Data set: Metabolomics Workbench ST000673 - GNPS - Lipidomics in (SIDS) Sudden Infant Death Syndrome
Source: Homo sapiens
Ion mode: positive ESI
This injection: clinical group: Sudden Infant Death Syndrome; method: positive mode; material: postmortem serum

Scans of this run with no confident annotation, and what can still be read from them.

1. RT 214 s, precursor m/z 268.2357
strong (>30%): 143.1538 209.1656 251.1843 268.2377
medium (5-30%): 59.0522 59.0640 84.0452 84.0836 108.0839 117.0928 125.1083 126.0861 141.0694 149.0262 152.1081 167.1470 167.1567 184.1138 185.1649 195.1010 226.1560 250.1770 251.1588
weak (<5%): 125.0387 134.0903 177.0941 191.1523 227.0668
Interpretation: Small ions: 143.1538 C8H19N2+. No formula scored well. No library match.

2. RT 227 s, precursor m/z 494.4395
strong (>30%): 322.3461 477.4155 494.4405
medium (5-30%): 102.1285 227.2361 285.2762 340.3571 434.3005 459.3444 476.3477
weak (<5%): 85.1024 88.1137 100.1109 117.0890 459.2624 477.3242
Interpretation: Small ions: 102.1285 C6H16N+. Ranked ion formulas (unconfirmed): C31H60NOS+, score 0.14. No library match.

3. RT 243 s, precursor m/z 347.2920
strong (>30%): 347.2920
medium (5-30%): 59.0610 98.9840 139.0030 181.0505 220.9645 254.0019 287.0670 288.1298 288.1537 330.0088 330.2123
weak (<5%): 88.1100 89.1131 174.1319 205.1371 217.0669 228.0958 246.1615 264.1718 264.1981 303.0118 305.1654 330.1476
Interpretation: Composition C21H40NaO2+; not identified further. This ion alone may not settle the call.
